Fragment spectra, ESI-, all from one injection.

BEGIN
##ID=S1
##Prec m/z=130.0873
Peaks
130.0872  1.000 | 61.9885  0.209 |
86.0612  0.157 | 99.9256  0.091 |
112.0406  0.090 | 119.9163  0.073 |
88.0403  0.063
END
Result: The ion is C6H12NO2-. It comes off at 338 s. CE 57.

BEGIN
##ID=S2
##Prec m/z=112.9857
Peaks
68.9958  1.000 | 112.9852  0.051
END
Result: [M-H]- of C2HF3O2, probably Trifluoroacetic acid, O=C(O)C(F)(F)F. Class: Carboxylic acids and derivatives. A better scan would help confirm this. Estimated probability 0.72. It comes off at 338 s. CE 57.
Candidates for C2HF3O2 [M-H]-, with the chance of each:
Trifluoroacetic acid, O=C(O)C(F)(F)F (0.72)
other (0.28)
Annotated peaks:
m/z 68.9958 CF3-
m/z 112.9852 C2F3O2- precursor

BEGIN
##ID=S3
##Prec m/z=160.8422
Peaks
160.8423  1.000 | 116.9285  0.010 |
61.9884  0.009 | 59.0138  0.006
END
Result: Likely inorganic or metal-containing ion. A better scan would help confirm this. Estimated probability 0.78. It comes off at 338 s. CE 57.

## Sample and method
Organism listed for the study: Eggerthella lenta
MS platform: Thermo Q Exactive HF hybrid Orbitrap
Run details: material: Bacterial culture supernatant; sample: HR_2243_TP3i_3; chromatography: HILIC; ACQUITY UPLC BEH Amide (150 x 2.1mm,1.7um); time point: TP3; time: 44; arg group: HR
Title: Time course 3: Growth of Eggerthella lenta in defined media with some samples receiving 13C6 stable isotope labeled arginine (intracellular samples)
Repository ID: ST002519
